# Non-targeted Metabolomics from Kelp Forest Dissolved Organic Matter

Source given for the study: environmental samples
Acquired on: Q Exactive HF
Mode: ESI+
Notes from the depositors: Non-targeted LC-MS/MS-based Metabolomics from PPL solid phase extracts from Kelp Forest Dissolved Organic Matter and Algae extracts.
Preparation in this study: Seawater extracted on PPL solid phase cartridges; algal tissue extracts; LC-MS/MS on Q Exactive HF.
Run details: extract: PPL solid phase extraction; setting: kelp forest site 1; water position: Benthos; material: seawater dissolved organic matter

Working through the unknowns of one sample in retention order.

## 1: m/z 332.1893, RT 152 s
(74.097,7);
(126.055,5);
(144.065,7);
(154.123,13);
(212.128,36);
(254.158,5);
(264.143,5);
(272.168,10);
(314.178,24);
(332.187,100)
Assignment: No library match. Ranked ion formulas (unconfirmed): C16H30NO4S+ (score 0.87, explains 80%). If right, neutral C16H29NO4S, [M+H]+. Under C16H30NO4S+: assigned ions: 314.178 C16H28NO3S+, 272.168 C14H26NO2S+, 264.143 C15H22NOS+, 254.158 C14H24NOS+, 212.128 C11H18NO3+, 154.123 C9H16NO+, 144.065 C6H10NO3+, 126.055 C6H8NO2+, 74.097 C4H12N+. Mass differences fit H2O to 314.178, C2H4O2 to 272.168.

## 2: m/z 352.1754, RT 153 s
(57.071,10) = C4H9+;
(74.097,100) = C4H12N+;
(189.092,5) = C12H13O2+;
(274.108,6) = C15H16NO4+ (loss of C3H10O2);
(279.086,4);
(288.125,5) = C16H18NO4+ (loss of C2H8O2);
(292.119,5) = C15H18NO5+ (loss of C3H8O);
(316.118,6);
(334.131,8);
(352.175,17) = C18H26NO6+ (precursor)
Assignment: Best ion formula, uncertain: C18H26NO6+. This scan alone may not settle the call. Estimated probability 0.83.
Chance of each structure for C18H25NO6 [M+H]+: Retrorsine, CC=C1CC(C)C(O)(CO)C(=O)OCC2=CCN3CCC(OC1=O)C23 (0.08); Anacrotine, CC=C1CC(C)C(C)(O)C(=O)OCC2=CCN3CC(O)C(OC1=O)C23 (0.06); Senecionine N-oxide, CC=C1CC(C)C(C)(O)C(=O)OCC2=CC[N+]3([O-])CCC(OC1=O)C23 (0.03); CCCN1c2cc(OC)c(OC)cc2C(O)=C(CC(=O)OCC)C1O (0.03); none of these (0.80)

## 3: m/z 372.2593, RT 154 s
(57.071,10) = C4H9+;
(60.045,5);
(70.066,6);
(74.097,100);
(89.060,15) = C4H9O2+;
(103.039,5) = C4H7O3+;
(133.086,8) = C6H13O3+;
(218.890,6);
(218.912,8);
(337.091,6)
Assignment: Composition C16H38NO8+; not identified further. This scan alone may not settle the call. Estimated probability 0.95.

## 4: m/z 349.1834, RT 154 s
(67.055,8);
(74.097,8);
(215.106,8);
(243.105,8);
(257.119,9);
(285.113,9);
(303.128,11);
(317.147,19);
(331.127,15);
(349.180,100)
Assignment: Probably not a sample metabolite as such: calcium adduct ion, CaC14H33N2O3S+. Estimated probability 0.52.

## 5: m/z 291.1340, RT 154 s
(124.076,9) = C7H10NO+;
(157.101,9) = C12H13+;
(185.096,10) = C13H13O+;
(187.087,11) = C11H11N2O+;
(189.088,9) = C7H13N2O4+;
(246.113,11) = C14H16NO3+ (loss of CH3NO);
(273.086,16);
(273.122,17);
(274.106,12);
(291.134,100) = C15H19N2O4+ (precursor)
Assignment: Best ion formula, uncertain: C15H19N2O4+. This scan alone may not settle the call. Estimated probability 0.81.

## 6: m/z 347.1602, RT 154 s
(74.097,2);
(213.102,2);
(214.109,4);
(241.097,21) = C14H13N2O2+;
(242.105,9);
(255.111,6);
(283.106,6);
(287.139,6);
(315.134,100) = C17H19N2O4+ (loss of CH4O);
(347.160,17) = C18H23N2O5+ (precursor)
Assignment: Tentatively COc1cc(-c2nc3c(n2O)C(=O)CC(C)(C)C3)cc(OC)c1OC or a related isomer (C18H22N2O5, [M+H]+). Estimated probability 0.52.

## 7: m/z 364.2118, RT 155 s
(70.066,2) = C4H8N+;
(74.097,11) = C4H12N+;
(124.112,9) = C8H14N+;
(230.058,3);
(304.158,3);
(314.176,4) = C19H24NO3+ (loss of CH6O2);
(318.138,3);
(332.186,39) = C19H26NO4+ (loss of CH4O);
(346.131,4);
(364.214,100) = C20H30NO5+ (precursor)
Assignment: C20H30NO5+; most likely C20H29NO5 as [M+H]+. No structure assigned. Estimated probability 0.81.

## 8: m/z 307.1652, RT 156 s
(159.080,6) = C11H11O+;
(173.096,8) = C12H13O+;
(201.089,8);
(229.135,6) = C14H17N2O+ (loss of C2H6O3);
(247.144,7) = C14H19N2O2+ (loss of C2H4O2);
(261.121,15);
(275.139,30) = C15H19N2O3+ (loss of CH4O);
(289.117,14);
(289.155,29) = C16H21N2O3+ (loss of H2O);
(307.167,100) = C16H23N2O4+ (precursor)
Assignment: Best ion formula, uncertain: C16H23N2O4+. Estimated probability 0.75.

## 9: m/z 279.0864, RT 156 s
(111.044,82) = C6H7O2+;
(191.070,50) = C11H11O3+ (loss of C3H4O3);
(219.065,100) = C12H11O4+ (loss of C2H4O2);
(221.044,45) = C11H9O5+ (loss of C3H6O);
(229.097,85);
(230.081,64);
(247.107,55);
(248.092,45);
(261.123,30);
(279.087,79) = C14H15O6+ (precursor)
Assignment: Composition C14H15O6+; not identified further. This scan alone may not settle the call. Estimated probability 0.97.

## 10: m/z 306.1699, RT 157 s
(96.081,12) = C6H10N+;
(214.087,7);
(228.138,7) = C15H18NO+ (loss of C2H6O3);
(230.136,6);
(256.133,7) = C16H18NO2+ (loss of CH6O2);
(260.163,5);
(260.201,8);
(274.144,16) = C16H20NO3+ (loss of CH4O);
(288.159,12);
(306.169,100) = C17H24NO4+ (precursor)
Assignment: Composition C17H24NO4+; not identified further. This scan alone may not settle the call. Estimated probability 0.96.

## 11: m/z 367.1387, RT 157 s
(74.097,78);
(159.081,51) = C11H11O+;
(215.107,52) = C14H15O2+;
(233.130,91);
(257.119,51) = C16H17O3+;
(285.114,54);
(303.124,64) = C17H19O5+ (loss of CH2O2 + H2O);
(331.123,62);
(349.135,100);
(349.184,64)
Assignment: C18H23O8+; most likely C18H22O8 as [M+H]+. No structure assigned. Estimated probability 0.92.

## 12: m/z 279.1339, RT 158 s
(111.044,20) = C6H7O2+;
(159.081,16) = C11H11O+;
(173.096,18) = C12H13O+;
(219.064,26);
(229.098,29) = C13H13N2O2+ (loss of CH6O2);
(230.081,100) = C13H12NO3+ (loss of CH7NO);
(247.109,27) = C13H15N2O3+ (loss of CH4O);
(248.092,74) = C13H14NO4+ (loss of CH5N);
(261.122,25);
(279.133,77) = C14H19N2O4+ (precursor)
Assignment: Best ion formula, uncertain: C14H19N2O4+. Estimated probability 0.79.

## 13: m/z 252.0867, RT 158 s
(120.081,8) = C8H10N+;
(192.102,8);
(192.139,10);
(206.083,9);
(206.119,9);
(216.065,17);
(220.098,11);
(234.076,26) = C12H12NO4+ (loss of H2O);
(234.113,11);
(252.087,100) = C12H14NO5+ (precursor)
Assignment: C12H14NO5+; most likely C12H13NO5 as [M+H]+. No structure assigned. Estimated probability 0.73.

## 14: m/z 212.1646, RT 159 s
(84.081,16) = C5H10N+;
(85.089,13);
(94.066,39) = C6H8N+;
(107.086,15) = C8H11+;
(119.061,50);
(180.138,15) = C11H18NO+ (loss of CH4O);
(194.081,12);
(195.092,16);
(195.162,20);
(212.164,100) = C12H22NO2+ (precursor)
Assignment: Composition C12H22NO2+; not identified further. Estimated probability 0.98.

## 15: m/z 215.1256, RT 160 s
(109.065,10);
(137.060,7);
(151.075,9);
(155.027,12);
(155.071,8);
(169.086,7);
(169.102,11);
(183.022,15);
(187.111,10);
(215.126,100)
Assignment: Best ion formula, uncertain: C9H20NaO4+. This ion alone may not settle the call.

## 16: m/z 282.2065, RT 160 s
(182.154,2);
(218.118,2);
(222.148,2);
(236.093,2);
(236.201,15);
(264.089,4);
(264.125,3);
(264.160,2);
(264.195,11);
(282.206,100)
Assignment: Composition C16H28NO3+; not identified further. This scan alone may not settle the call.

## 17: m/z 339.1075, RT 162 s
(159.081,40) = C11H11O+;
(201.091,44) = C13H13O2+;
(229.085,44);
(247.097,56) = C14H15O4+ (loss of C2H4O4);
(251.139,100);
(275.093,40);
(321.102,49);
(321.143,66);
(324.168,89);
(339.109,45) = C16H19O8+ (precursor)
Assignment: C16H19O8+; most likely C16H18O8 as [M+H]+. No structure assigned. Estimated probability 0.80.

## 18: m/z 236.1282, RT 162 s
(147.068,5);
(148.076,2);
(176.107,12) = C11H14NO+ (loss of C2H4O2);
(189.079,2);
(190.088,3);
(190.122,3);
(204.102,100) = C12H14NO2+ (loss of CH4O);
(218.081,4);
(218.117,4);
(236.128,22) = C13H18NO3+ (precursor)
Assignment: C13H18NO3+; most likely C13H17NO3 as [M+H]+. No structure assigned. Estimated probability 0.88.

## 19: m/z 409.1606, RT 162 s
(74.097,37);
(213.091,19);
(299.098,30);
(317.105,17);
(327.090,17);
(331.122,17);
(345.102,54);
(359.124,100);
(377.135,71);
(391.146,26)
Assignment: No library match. No formula scored well. Mass differences fit CH4O to 377.135. Fragments with one fitting formula: 74.097 C4H12N+.

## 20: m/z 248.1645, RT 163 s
(60.081,7) = C3H10N+;
(129.070,9) = C10H9+;
(147.080,5) = C10H11O+;
(174.091,3) = C11H12NO+ (loss of C4H10O);
(174.128,4) = C12H16N+ (loss of C3H6O2);
(202.088,4);
(202.122,23) = C13H16NO+ (loss of C2H6O);
(218.154,21) = C14H20NO+ (loss of CH2O);
(230.117,34);
(248.165,100) = C15H22NO2+ (precursor)
Assignment: Composition C15H22NO2+; not identified further. Estimated probability 0.98.

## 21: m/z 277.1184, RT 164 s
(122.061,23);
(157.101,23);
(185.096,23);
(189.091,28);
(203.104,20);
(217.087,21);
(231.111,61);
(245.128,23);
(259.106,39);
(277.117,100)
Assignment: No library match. No formula scored well. Fragments with one fitting formula: 157.101 C12H13+, 122.061 C7H8NO+.

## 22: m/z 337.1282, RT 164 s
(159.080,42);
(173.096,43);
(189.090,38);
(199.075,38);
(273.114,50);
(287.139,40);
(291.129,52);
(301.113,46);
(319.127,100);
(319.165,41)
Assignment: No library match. No formula scored well.

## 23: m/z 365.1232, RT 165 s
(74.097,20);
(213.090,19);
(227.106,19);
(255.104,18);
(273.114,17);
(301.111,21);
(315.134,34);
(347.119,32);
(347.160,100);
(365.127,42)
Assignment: C18H21O8+; most likely C18H20O8 as [M+H]+. No structure assigned.

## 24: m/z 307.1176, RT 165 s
(159.081,34) = C11H11O+;
(173.096,41) = C12H13O+;
(201.090,45);
(215.104,37);
(234.113,40);
(243.103,36);
(261.118,48);
(275.139,100);
(289.115,50);
(289.154,79)
Assignment: Best ion formula, uncertain: C16H19O6+. This scan alone may not settle the call. Estimated probability 0.88.

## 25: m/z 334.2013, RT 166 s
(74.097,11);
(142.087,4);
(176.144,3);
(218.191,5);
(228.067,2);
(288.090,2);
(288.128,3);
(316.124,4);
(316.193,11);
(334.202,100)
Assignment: Composition C19H28NO4+; not identified further.

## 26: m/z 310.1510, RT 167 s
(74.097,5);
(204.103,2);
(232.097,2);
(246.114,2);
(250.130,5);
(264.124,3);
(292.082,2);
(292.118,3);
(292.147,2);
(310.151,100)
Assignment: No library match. No formula scored well. Mass differences fit C2H4O2 to 250.130. Fragments with one fitting formula: 74.097 C4H12N+.

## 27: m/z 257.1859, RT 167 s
(69.071,41) = C5H9+;
(72.081,42) = C4H10N+;
(73.065,29) = C4H9O+;
(98.060,15) = C5H8NO+;
(130.050,14) = C5H8NO3+;
(140.071,13) = C7H10NO2+;
(157.097,27) = C7H13N2O2+;
(172.097,100) = C8H14NO3+ (loss of C5H11N);
(189.123,66) = C8H17N2O3+ (loss of C5H8);
(211.113,10)
Assignment: C13H25N2O3+; most likely C13H24N2O3 as [M+H]+. No structure assigned. Estimated probability 0.85.

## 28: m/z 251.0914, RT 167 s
(135.081,56) = C9H11O+;
(159.081,70) = C11H11O+ (loss of C2H4O4);
(161.096,50) = C11H13O+ (loss of C2H2O4);
(163.075,80) = C10H11O2+ (loss of C3H4O3);
(177.091,69) = C11H13O2+ (loss of C2H2O3);
(191.070,64) = C11H11O3+ (loss of C2H4O2);
(205.083,83);
(219.028,59);
(233.165,100);
(251.095,61)
Assignment: Composition C13H15O5+; not identified further. Estimated probability 1.00.

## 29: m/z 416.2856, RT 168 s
(57.071,6) = C4H9+;
(74.097,65);
(87.045,3);
(89.060,100) = C4H9O2+;
(133.086,54) = C6H13O3+;
(177.112,13) = C8H17O4+;
(317.103,5);
(363.105,4);
(371.228,6) = C16H35O9+ (loss of C2H7N);
(381.117,3)
Assignment: Best ion formula, uncertain: C18H42NO9+. Estimated probability 0.57.

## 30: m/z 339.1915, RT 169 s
(74.097,9) = C4H12N+;
(201.090,12);
(229.086,10) = C14H13O3+;
(247.098,9);
(251.139,47) = C13H19N2O3+ (loss of C4H8O2);
(265.155,12) = C14H21N2O3+ (loss of C3H6O2);
(309.145,11) = C15H21N2O5+ (loss of C2H6);
(321.144,15);
(324.168,46) = C16H24N2O5+•;
(339.193,100) = C17H27N2O5+ (precursor)
Assignment: Best ion formula, uncertain: C17H27N2O5+. This scan alone may not settle the call. Estimated probability 0.77.

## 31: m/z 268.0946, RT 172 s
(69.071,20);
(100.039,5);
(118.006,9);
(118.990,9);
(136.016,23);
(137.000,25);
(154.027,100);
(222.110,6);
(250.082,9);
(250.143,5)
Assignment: Probably not a sample metabolite as such: calcium adduct ion, CaC7H20N2O6+. Estimated probability 0.55.

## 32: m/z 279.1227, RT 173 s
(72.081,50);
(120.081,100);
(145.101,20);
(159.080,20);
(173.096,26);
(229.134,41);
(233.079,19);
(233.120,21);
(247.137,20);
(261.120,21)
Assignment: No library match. No formula scored well. Fragments with one fitting formula: 120.081 C8H10N+, 72.081 C4H10N+. Possible markers: 120.081 (phenylalanine immonium).

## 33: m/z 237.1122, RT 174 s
(145.101,45) = C11H13+ (loss of C2H4O4);
(149.059,48) = C9H9O2+ (loss of C4H8O2);
(149.096,75) = C10H13O+ (loss of C3H4O3);
(163.075,51) = C10H11O2+ (loss of C3H6O2);
(177.053,41);
(177.090,75);
(191.069,58);
(191.105,62);
(219.103,41) = C13H15O3+ (loss of H2O);
(237.114,100) = C13H17O4+ (precursor)
Assignment: C13H17O4+; most likely C13H16O4 as [M+H]+. No structure assigned. Estimated probability 0.84.

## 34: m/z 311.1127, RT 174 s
(119.086,36) = C9H11+;
(161.096,29) = C11H13O+;
(173.096,39) = C12H13O+;
(177.091,48) = C11H13O2+;
(196.170,100);
(201.091,39) = C13H13O2+;
(205.085,44);
(219.100,47);
(247.097,55) = C14H15O4+ (loss of CH2O2 + H2O);
(293.108,39)
Assignment: C15H19O7+; most likely C15H18O7 as [M+H]+. No structure assigned. Estimated probability 0.93.
